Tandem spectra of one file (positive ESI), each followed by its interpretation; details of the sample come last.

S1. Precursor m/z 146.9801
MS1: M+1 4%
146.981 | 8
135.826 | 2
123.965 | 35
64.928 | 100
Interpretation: Likely inorganic or metal-containing ion. A better scan would help confirm this. Confidence 0.78. Retention 0.4 min. Collision energy 53.

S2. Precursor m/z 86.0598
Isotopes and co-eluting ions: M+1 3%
86.060 | 100 precursor
71.073 | 62
58.066 | 50 C3H8N+
56.050 | 22 C3H6N+
Interpretation: Likely formula C4H7NO ([M+H]+, ion C4H8NO+). Confidence 0.88. Retention 0.5 min. Collision energy 53.
Chance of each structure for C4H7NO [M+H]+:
  2-Pyrrolidinone, OC1=NCCC1 (13%)
  1-(aziridin-1-yl)ethanone, CC(=O)N1CC1 (4%)
  other (83%)

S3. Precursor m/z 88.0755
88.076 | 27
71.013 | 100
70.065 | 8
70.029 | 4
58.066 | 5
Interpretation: Composition C4H10NO+; not identified further. Some main peaks are unassigned, so the spectrum may be mixed. The spectrum may be mixed. Retention 0.5 min. Collision energy 53.

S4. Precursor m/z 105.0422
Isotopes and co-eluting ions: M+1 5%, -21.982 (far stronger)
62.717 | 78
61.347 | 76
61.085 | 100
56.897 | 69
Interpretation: Tentative composition C4H6N2Na+. Another ion of the same compound would help confirm this. Retention 0.5 min. Collision energy 53.

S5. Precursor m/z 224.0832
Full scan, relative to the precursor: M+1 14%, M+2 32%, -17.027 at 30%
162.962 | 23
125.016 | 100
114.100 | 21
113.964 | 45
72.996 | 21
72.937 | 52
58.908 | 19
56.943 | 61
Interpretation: Composition C12H15ClNO+; not identified further. Some main peaks are unassigned, so the spectrum may be mixed. Retention 0.6 min. Collision energy 53.

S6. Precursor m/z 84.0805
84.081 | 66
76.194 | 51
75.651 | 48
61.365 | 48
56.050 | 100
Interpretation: Composition C5H10N+; not identified further. A better scan would help confirm this. The spectrum may be mixed. Retention 0.6 min. Collision energy 53.

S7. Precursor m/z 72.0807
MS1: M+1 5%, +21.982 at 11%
72.081 | 100 precursor
68.314 | 9
58.931 | 9
57.448 | 11
57.058 | 46
55.055 | 70 C4H7+
53.417 | 10
53.220 | 13
Interpretation: Likely formula C4H9N ([M+H]+, ion C4H10N+). Confidence 0.77. Retention 0.6 min. Collision energy 53.
Chance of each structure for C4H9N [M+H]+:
  Pyrrolidine, C1CCNC1 (26%)
  other (74%)

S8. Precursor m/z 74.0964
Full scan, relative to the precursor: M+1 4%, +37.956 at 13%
74.097 | 100 precursor
72.393 | 6
59.073 | 7
58.065 | 6 C3H8N+
Interpretation: Composition C4H12N+; not identified further. Confidence 1.00. Retention 0.5 min. Collision energy 53.
Chance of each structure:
  Tetramethylammonium, C[N+](C)(C)C as [M]+ (30%)
  N,N-Dimethylethylamine, CCN(C)C as [M+H]+ (9%)
  other (61%)

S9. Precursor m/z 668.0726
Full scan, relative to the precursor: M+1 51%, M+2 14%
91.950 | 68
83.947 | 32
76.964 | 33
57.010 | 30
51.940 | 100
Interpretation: Likely inorganic or metal-containing ion. Confidence 0.65. Retention 0.6 min. Collision energy 53.

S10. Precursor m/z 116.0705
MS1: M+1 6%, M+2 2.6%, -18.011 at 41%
116.071 | 10 precursor
88.040 | 21 C3H6NO2+
71.013 | 44 C3H3O2+
70.065 | 100 C4H8N+
56.031 | 3
Interpretation: Likely formula C5H9NO2 ([M+H]+, ion C5H10NO2+). Likely class: Carboxylic acids and derivatives. Confidence 0.88. Retention 0.5 min. Collision energy 53.
Chance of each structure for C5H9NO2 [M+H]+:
  Proline, O=C(O)C1CCCN1 (41%)
  other (59%)

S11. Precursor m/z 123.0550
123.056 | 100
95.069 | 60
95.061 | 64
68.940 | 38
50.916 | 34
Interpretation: Composition C6H7N2O+; not identified further. The spectrum may be mixed. Retention 0.6 min. Collision energy 53.

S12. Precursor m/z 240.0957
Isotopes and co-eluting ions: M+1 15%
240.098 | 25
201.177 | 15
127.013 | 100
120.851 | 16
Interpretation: Composition C13H17ClNO+; not identified further. What was isolated is the M+2 isotope of that ion. Retention 0.5 min. Collision energy 53.

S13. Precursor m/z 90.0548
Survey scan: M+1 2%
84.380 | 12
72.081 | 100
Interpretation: Composition C3H8NO2+; not identified further. A better scan would help confirm this. Some main peaks are unassigned, so the spectrum may be mixed. Retention 0.5 min. Collision energy 53.

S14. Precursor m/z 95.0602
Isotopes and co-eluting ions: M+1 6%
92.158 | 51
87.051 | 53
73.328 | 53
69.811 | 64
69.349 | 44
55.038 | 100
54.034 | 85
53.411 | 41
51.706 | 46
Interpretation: Tentative composition C5H7N2+. Some main peaks are unassigned, so the spectrum may be mixed. Retention 0.6 min. Collision energy 53.

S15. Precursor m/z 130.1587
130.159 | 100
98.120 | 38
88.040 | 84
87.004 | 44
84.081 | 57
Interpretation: Tentative composition C8H20N+. Some main peaks are unassigned, so the spectrum may be mixed. The spectrum may be mixed. Retention 0.5 min. Collision energy 53.

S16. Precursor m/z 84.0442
84.045 | 100 precursor
56.050 | 30 C3H6N+
56.010 | 7
54.033 | 8
53.009 | 8
Interpretation: Likely formula C4H5NO ([M+H]+, ion C4H6NO+). Confidence 0.86. The spectrum may be mixed. Retention 0.6 min. Collision energy 53.
Chance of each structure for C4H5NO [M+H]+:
  3-methylideneazetidin-2-one, C=C1CNC1=O (10%)
  2,3-dihydroazete-4-carbaldehyde, O=CC1=NCC1 (6%)
  2-methylazirine-2-carbaldehyde, CC1(C=O)C=N1 (4%)
  allyl isocyanate, C=CCN=C=O (4%)
  other (76%)

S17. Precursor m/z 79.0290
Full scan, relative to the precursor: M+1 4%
74.871 | 22
74.103 | 20
64.120 | 18
63.108 | 19
52.019 | 100 C3H2N+
Interpretation: Likely formula C4H2N2 ([M+H]+, ion C4H3N2+). A better scan would help confirm this. Confidence 0.78. Retention 0.5 min. Collision energy 53.

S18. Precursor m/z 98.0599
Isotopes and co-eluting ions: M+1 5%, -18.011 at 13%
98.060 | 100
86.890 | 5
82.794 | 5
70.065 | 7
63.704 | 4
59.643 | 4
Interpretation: Composition C5H8NO+; not identified further. A better scan would help confirm this. Retention 0.5 min. Collision energy 53.

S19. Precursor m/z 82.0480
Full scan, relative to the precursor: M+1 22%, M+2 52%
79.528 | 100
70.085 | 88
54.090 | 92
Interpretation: Composition C4H5N2+; not identified further. What was isolated is the M+1 isotope of that ion. Retention 0.5 min. Collision energy 53.

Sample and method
Species: Rattus norvegicus
Mass spectrometer: Thermo Q Exactive Orbitrap
Treatment: fluoxetine
Dose: 15 mg/kg/day
Time: 3 weeks treatment
Material: serum
Health: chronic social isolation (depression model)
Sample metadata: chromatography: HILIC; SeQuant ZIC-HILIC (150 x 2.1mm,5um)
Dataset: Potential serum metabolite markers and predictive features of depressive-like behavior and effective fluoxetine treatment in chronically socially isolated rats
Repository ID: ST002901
